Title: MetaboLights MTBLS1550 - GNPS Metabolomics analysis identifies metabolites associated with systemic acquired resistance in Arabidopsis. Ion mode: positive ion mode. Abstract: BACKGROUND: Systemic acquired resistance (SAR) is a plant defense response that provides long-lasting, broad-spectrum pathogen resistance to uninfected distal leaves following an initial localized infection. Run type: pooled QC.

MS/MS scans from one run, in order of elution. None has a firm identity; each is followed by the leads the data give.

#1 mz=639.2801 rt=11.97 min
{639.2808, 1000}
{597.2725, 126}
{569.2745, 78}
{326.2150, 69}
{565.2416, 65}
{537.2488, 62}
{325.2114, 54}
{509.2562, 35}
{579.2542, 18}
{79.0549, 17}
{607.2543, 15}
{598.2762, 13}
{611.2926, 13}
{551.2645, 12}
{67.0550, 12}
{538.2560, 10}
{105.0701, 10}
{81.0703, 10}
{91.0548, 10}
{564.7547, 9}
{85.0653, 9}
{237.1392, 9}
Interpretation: Ion formula probably C36H39N4O7+. The call may need more than this one scan.

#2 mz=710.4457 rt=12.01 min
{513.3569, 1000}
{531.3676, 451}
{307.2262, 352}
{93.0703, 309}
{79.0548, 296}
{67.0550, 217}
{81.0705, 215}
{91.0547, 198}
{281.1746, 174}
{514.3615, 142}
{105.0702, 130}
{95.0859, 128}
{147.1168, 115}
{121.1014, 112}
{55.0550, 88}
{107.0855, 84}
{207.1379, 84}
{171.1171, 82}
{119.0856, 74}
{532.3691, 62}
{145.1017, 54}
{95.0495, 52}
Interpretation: Ion C38H64NO11+, likely [M+NH4]+ of C38H60O11; structure open.
Assigned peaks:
531.3676 C32H51O6+
513.3569 C32H49O5+
281.1746 C16H25O4+
207.1379 C13H19O2+
171.1171 C13H15+
147.1168 C11H15+
145.1017 C11H13+
121.1014 C9H13+
119.0856 C9H11+
107.0855 C8H11+
105.0702 C8H9+
95.0859 C7H11+
95.0495 C6H7O+
93.0703 C7H9+
91.0547 C7H7+
81.0705 C6H9+
79.0548 C6H7+
67.0550 C5H7+
55.0550 C4H7+

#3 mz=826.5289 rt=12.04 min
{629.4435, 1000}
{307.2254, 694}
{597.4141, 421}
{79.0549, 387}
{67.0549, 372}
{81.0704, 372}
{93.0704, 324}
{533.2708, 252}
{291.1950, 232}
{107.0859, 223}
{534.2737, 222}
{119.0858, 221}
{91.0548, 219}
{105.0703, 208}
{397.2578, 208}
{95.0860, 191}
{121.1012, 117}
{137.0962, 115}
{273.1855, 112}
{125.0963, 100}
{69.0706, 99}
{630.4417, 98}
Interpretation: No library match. No confident formula. Fragments with one fitting formula: 137.0962 C9H13O+, 125.0963 C8H13O+, 121.1012 C9H13+, 119.0858 C9H11+, 107.0859 C8H11+, 105.0703 C8H9+, 95.0860 C7H11+, 93.0704 C7H9+, 91.0548 C7H7+, 81.0704 C6H9+. Often a marker: 91.0548 (benzyl or tropylium); isomers are possible.

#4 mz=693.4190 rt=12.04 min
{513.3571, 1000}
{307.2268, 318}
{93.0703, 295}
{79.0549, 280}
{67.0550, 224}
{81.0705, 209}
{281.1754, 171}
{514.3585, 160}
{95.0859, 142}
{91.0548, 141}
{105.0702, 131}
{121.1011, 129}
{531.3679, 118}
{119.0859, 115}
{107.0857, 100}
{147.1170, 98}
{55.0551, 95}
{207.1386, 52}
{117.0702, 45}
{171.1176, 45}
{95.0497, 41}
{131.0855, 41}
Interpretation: Ion formula probably C38H61O11+.
Assigned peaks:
531.3679 C32H51O6+
513.3571 C32H49O5+
307.2268 C19H31O3+
281.1754 C16H25O4+
207.1386 C13H19O2+
171.1176 C13H15+
147.1170 C11H15+
131.0855 C10H11+
121.1011 C9H13+
119.0859 C9H11+
117.0702 C9H9+
107.0857 C8H11+
105.0702 C8H9+
95.0859 C7H11+
95.0497 C6H7O+
93.0703 C7H9+
91.0548 C7H7+
81.0705 C6H9+
79.0549 C6H7+
67.0550 C5H7+
55.0551 C4H7+

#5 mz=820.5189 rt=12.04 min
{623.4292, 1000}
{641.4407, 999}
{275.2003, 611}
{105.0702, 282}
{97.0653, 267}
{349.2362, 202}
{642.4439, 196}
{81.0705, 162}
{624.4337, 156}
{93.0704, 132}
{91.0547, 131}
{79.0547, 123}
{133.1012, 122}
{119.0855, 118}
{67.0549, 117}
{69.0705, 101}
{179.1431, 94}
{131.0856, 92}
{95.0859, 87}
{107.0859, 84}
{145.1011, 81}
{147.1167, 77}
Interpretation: The ion is C45H74NO12+.
Assigned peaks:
641.4407 C39H61O7+
275.2003 C18H27O2+
179.1431 C12H19O+
147.1167 C11H15+
145.1011 C11H13+
133.1012 C10H13+
131.0856 C10H11+
119.0855 C9H11+
107.0859 C8H11+
105.0702 C8H9+
97.0653 C6H9O+
95.0859 C7H11+
93.0704 C7H9+
91.0547 C7H7+
81.0705 C6H9+
79.0547 C6H7+
69.0705 C5H9+
67.0549 C5H7+

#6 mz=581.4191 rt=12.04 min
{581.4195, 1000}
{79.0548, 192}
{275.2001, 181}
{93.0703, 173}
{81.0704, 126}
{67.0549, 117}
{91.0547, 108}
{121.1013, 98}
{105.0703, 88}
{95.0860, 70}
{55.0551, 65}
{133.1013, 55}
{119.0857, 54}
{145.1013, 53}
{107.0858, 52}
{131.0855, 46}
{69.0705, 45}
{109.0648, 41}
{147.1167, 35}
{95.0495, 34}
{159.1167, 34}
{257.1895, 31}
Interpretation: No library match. Tentative formulas, best first: C37H57O5+ (score 0.80, explains 85%). Under C37H57O5+: fragment formulas: 275.2001 C18H27O2+, 257.1895 C18H25O+, 159.1167 C12H15+, 147.1167 C11H15+, 145.1013 C11H13+, 133.1013 C10H13+, 131.0855 C10H11+, 121.1013 C9H13+, 119.0857 C9H11+, 109.0648 C7H9O+, 107.0858 C8H11+, 105.0703 C8H9+, 95.0860 C7H11+, 95.0495 C6H7O+, 93.0703 C7H9+, 91.0547 C7H7+, 81.0704 C6H9+, 79.0548 C6H7+, 69.0705 C5H9+, 67.0549 C5H7+, 55.0551 C4H7+.

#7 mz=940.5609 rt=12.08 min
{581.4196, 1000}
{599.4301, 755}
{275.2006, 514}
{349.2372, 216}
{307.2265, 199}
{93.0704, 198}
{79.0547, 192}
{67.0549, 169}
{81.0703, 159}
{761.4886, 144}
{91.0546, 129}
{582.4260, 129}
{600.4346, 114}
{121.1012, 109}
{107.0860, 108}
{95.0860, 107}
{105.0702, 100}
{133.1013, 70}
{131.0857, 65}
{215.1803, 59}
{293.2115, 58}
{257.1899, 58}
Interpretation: Ion C49H82NO16+, likely [M+NH4]+ of C49H78O16; structure open.
Assigned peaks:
761.4886 C36H73O16+
599.4301 C37H59O6+
581.4196 C37H57O5+
349.2372 C21H33O4+
307.2265 C19H31O3+
293.2115 C18H29O3+
275.2006 C18H27O2+
257.1899 C18H25O+
215.1803 C16H23+
133.1013 C10H13+
131.0857 C10H11+
121.1012 C9H13+
107.0860 C8H11+
105.0702 C8H9+
95.0860 C7H11+
93.0704 C7H9+
91.0546 C7H7+
81.0703 C6H9+
79.0547 C6H7+
67.0549 C5H7+

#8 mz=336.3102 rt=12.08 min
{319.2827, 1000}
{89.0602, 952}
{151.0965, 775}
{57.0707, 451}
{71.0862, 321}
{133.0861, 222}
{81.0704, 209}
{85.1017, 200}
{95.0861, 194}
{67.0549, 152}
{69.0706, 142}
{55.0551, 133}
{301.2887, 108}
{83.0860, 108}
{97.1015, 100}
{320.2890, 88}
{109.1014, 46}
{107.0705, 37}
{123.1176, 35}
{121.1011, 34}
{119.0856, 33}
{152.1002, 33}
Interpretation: The ion is C18H42NO4+. Class: Organooxygen compounds.
Assigned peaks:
151.0965 C6H15O4+
109.1014 C8H13+
97.1015 C7H13+
95.0861 C7H11+
85.1017 C6H13+
83.0860 C6H11+
81.0704 C6H9+
71.0862 C5H11+
69.0706 C5H9+
67.0549 C5H7+
57.0707 C4H9+
55.0551 C4H7+

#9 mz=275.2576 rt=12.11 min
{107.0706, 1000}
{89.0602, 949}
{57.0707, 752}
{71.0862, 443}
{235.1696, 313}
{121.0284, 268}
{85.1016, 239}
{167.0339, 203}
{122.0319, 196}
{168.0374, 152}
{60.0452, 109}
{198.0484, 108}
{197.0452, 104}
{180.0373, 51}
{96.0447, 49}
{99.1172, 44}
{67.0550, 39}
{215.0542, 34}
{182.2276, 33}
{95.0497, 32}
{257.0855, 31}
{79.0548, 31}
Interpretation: Tentatively 2-(2-dodecoxyethoxy)ethanol, CCCCCCCCCCCCOCCOCCO or a related isomer (C16H34O3, [M+H]+). Class: Organooxygen compounds.
Assigned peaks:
107.0706 C4H11O3+
99.1172 C7H15+
85.1016 C6H13+
71.0862 C5H11+
57.0707 C4H9+
Structure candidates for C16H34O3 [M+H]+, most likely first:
65% 2-(2-dodecoxyethoxy)ethanol, CCCCCCCCCCCCOCCOCCO
35% something else

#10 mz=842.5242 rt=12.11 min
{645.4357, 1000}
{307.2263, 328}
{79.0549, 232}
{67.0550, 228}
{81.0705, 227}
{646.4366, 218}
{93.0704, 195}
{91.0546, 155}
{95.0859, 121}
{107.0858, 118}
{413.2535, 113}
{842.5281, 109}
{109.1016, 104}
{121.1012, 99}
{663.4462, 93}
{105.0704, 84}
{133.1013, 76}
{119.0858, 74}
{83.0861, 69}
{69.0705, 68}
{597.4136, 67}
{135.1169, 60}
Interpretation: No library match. No confident formula. Fragments with one fitting formula: 135.1169 C10H15+, 133.1013 C10H13+, 121.1012 C9H13+, 119.0858 C9H11+, 109.1016 C8H13+, 107.0858 C8H11+, 105.0704 C8H9+, 95.0859 C7H11+, 93.0704 C7H9+, 91.0546 C7H7+, 83.0861 C6H11+, 81.0705 C6H9+, 69.0705 C5H9+. Often a marker: 91.0546 (benzyl or tropylium); isomers are possible.

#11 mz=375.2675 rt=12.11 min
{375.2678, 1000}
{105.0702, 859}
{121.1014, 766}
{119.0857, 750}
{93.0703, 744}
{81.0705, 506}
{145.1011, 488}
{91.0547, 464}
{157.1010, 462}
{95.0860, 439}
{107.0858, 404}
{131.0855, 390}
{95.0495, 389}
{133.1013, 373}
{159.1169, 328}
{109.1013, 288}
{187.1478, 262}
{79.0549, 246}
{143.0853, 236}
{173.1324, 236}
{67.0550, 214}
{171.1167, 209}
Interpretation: Ion formula probably C27H35O+.
Assigned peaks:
375.2678 C27H35O+ (precursor)
187.1478 C14H19+
173.1324 C13H17+
171.1167 C13H15+
159.1169 C12H15+
157.1010 C12H13+
145.1011 C11H13+
143.0853 C11H11+
133.1013 C10H13+
131.0855 C10H11+
121.1014 C9H13+
119.0857 C9H11+
109.1013 C8H13+
107.0858 C8H11+
105.0702 C8H9+
95.0860 C7H11+
95.0495 C6H7O+
93.0703 C7H9+
91.0547 C7H7+
81.0705 C6H9+
79.0549 C6H7+
67.0550 C5H7+
Structure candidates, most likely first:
13% 3-hydroxy-10'-apo-alpha-carotenal, CC(C=CC=O)=CC=CC=C(C)C=CC=C(C)C=CC1C(C)=CC(O)CC1(C)C as [M+H-H2O]+
9% CC(C=CC=O)=CC=CC=C(C)C=CC=C(C)C=CC1C(C)=CC=CC1(C)C as [M+H]+ (in silico)
78% something else

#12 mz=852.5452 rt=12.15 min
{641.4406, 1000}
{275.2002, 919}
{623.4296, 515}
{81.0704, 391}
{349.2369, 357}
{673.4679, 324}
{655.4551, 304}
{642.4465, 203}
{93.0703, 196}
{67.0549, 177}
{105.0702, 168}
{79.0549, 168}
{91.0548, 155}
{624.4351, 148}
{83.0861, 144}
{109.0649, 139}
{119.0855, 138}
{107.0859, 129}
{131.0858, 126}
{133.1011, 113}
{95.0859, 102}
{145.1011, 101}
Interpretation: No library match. No confident formula. Fragments with one fitting formula: 145.1011 C11H13+, 133.1011 C10H13+, 131.0858 C10H11+, 119.0855 C9H11+, 109.0649 C7H9O+, 107.0859 C8H11+, 105.0702 C8H9+, 95.0859 C7H11+, 93.0703 C7H9+, 91.0548 C7H7+, 83.0861 C6H11+, 81.0704 C6H9+. Often a marker: 91.0548 (benzyl or tropylium); isomers are possible.

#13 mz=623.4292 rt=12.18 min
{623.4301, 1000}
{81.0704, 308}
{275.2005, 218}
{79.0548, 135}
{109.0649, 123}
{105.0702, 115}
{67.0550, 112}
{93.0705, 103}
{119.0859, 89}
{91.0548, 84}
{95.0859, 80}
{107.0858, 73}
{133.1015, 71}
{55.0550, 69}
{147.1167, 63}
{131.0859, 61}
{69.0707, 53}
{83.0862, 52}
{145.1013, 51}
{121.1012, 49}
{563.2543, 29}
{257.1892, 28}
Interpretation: Ion formula probably C39H59O6+. This ion alone may not settle the call.
Assigned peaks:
623.4301 C39H59O6+ (precursor)
275.2005 C18H27O2+
147.1167 C11H15+
145.1013 C11H13+
133.1015 C10H13+
131.0859 C10H11+
121.1012 C9H13+
119.0859 C9H11+
109.0649 C7H9O+
107.0858 C8H11+
105.0702 C8H9+
95.0859 C7H11+
93.0705 C7H9+
91.0548 C7H7+
83.0862 C6H11+
81.0704 C6H9+
79.0548 C6H7+
69.0707 C5H9+
67.0550 C5H7+
55.0550 C4H7+

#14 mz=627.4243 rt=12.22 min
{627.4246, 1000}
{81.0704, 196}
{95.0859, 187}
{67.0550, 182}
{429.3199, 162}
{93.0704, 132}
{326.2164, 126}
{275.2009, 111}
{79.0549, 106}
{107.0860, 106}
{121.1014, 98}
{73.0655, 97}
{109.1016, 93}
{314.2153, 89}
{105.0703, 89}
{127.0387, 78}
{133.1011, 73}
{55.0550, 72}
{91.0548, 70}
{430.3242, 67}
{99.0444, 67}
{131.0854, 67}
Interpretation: Ion formula probably C38H59O7+. This ion alone may not settle the call.
Assigned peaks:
627.4246 C38H59O7+ (precursor)
275.2009 C18H27O2+
133.1011 C10H13+
131.0854 C10H11+
127.0387 C6H7O3+
121.1014 C9H13+
109.1016 C8H13+
107.0860 C8H11+
105.0703 C8H9+
99.0444 C5H7O2+
95.0859 C7H11+
93.0704 C7H9+
91.0548 C7H7+
81.0704 C6H9+
79.0549 C6H7+
73.0655 C4H9O+
67.0550 C5H7+
55.0550 C4H7+

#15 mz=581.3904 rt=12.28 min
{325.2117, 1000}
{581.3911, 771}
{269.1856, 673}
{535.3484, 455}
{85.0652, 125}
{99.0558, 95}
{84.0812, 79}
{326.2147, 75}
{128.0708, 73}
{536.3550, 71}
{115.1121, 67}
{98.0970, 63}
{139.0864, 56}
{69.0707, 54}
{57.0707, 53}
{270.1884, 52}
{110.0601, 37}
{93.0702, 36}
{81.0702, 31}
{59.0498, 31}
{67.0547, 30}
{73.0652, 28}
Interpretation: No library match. Tentative formulas, best first: C30H53N4O7+ (score 0.18, explains 81%). Fragments with one fitting formula: 139.0864 C7H11N2O+, 128.0708 C6H10NO2+, 115.1121 C7H15O+, 99.0558 C4H7N2O+, 98.0970 C6H12N+, 85.0652 C5H9O+, 84.0812 C5H10N+.

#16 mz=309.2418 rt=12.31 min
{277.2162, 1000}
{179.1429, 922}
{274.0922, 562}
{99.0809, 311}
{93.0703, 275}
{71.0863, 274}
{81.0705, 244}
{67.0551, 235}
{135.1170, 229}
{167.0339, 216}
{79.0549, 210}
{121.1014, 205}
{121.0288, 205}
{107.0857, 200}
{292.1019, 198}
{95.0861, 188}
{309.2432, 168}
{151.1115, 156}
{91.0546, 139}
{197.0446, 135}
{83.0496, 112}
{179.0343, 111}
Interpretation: Tentatively the lipid FA 18:3;O methyl ester (C19H32O3, [M+H]+).
Assigned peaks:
309.2432 C19H33O3+ (precursor)
277.2162 C18H29O2+ loss of CH4O
179.1429 C12H19O+
151.1115 C10H15O+
135.1170 C10H15+
121.1014 C9H13+
121.0288 C7H5O2+
107.0857 C8H11+
99.0809 C6H11O+
95.0861 C7H11+
93.0703 C7H9+
91.0546 C7H7+
83.0496 C5H7O+
81.0705 C6H9+
79.0549 C6H7+
71.0863 C5H11+
67.0551 C5H7+

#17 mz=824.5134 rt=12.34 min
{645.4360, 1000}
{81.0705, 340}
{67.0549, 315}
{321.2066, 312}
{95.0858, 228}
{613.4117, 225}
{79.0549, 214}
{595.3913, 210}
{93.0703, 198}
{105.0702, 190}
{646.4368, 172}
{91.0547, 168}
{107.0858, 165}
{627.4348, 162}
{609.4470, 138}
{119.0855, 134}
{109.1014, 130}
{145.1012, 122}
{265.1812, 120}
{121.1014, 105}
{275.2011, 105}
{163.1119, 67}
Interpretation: Ion formula probably C44H74NO13+.
Assigned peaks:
645.4360 C38H61O8+
627.4348 C34H61NO9+•
613.4117 C37H57O7+
321.2066 C19H29O4+
275.2011 C18H27O2+
265.1812 C16H25O3+
163.1119 C11H15O+
145.1012 C11H13+
121.1014 C9H13+
119.0855 C9H11+
109.1014 C8H13+
107.0858 C8H11+
105.0702 C8H9+
95.0858 C7H11+
93.0703 C7H9+
91.0547 C7H7+
81.0705 C6H9+
79.0549 C6H7+
67.0549 C5H7+

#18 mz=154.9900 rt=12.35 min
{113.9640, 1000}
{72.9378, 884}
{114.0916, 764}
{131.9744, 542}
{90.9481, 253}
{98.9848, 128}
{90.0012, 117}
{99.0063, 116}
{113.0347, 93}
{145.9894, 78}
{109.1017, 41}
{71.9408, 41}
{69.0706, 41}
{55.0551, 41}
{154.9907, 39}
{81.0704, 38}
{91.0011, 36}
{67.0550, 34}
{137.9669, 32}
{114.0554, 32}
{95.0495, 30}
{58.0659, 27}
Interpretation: Reads as iron adduct ion (FeC4H7N2O+).

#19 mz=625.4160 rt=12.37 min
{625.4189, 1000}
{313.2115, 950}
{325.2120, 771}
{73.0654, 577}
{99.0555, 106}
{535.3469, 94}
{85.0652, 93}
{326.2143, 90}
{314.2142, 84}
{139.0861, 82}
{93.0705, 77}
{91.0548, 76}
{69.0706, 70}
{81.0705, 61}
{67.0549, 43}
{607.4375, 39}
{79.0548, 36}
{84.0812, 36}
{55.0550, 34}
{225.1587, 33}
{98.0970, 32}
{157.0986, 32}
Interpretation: Possibly a dimer of the ion at 313.2115. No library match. No confident formula. Fragments with one fitting formula: 99.0555 C4H7N2O+, 93.0705 C7H9+, 91.0548 C7H7+, 85.0652 C5H9O+, 81.0705 C6H9+.

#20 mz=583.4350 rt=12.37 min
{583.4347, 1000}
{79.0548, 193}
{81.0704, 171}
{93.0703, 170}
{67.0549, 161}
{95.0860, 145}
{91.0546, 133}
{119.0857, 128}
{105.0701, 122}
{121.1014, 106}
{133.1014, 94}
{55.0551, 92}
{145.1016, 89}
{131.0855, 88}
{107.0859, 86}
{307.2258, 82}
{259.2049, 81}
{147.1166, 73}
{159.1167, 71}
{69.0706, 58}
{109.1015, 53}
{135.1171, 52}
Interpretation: Ion formula probably C37H59O5+.
Assigned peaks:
583.4347 C37H59O5+ (precursor)
159.1167 C12H15+
147.1166 C11H15+
145.1016 C11H13+
135.1171 C10H15+
133.1014 C10H13+
131.0855 C10H11+
121.1014 C9H13+
119.0857 C9H11+
109.1015 C8H13+
107.0859 C8H11+
105.0701 C8H9+
95.0860 C7H11+
93.0703 C7H9+
91.0546 C7H7+
81.0704 C6H9+
79.0548 C6H7+
69.0706 C5H9+
67.0549 C5H7+
55.0551 C4H7+

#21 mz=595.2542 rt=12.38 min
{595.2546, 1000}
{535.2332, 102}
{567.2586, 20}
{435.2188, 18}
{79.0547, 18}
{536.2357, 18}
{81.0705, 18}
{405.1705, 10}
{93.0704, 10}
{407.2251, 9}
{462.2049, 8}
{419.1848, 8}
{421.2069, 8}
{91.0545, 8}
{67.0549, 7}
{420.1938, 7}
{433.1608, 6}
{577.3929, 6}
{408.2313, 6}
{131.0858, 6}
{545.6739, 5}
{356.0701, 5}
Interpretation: Ion formula probably C34H35N4O6+. Class: Tetrapyrroles and derivatives.
Assigned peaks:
595.2546 C34H35N4O6+ (precursor)
535.2332 C32H31N4O4+ loss of C2H4O2
435.2188 C28H27N4O+
131.0858 C10H11+
93.0704 C7H9+
91.0545 C7H7+
81.0705 C6H9+
79.0547 C6H7+
67.0549 C5H7+
Structure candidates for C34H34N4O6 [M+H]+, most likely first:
7% C=CC1=C(C)C(=O)N2CCc3c([nH]c(C=c4[nH]c5c(c4CCC(=O)O)CCC4=C(CC)C(=O)N=C4C=5)c3CCC(=O)O)C=C12
4% CC(=O)C1=C(C)C2=NC1=Cc1[nH]c(c(=C(C)O)c1C)=CC1=NC(=CC3=NC(=C2)C(C)=C3CCC(=O)O)C(CCC(=O)O)=C1C
3% C=C(O)c1c(C)c2[nH]c1=CC1=C(C)C(=C(C)O)C(=N1)C=C1N=C(C=C3N=C(C=2)C(C)=C3CCC(=O)O)C(CCC(=O)O)=C1C
86% something else

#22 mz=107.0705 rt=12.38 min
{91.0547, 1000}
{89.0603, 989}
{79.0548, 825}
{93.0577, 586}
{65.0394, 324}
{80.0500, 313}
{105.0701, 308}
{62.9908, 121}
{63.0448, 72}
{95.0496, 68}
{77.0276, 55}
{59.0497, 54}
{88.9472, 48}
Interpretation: The ion is C4H11O3+. Much of the strong signal is not assigned to this ion.
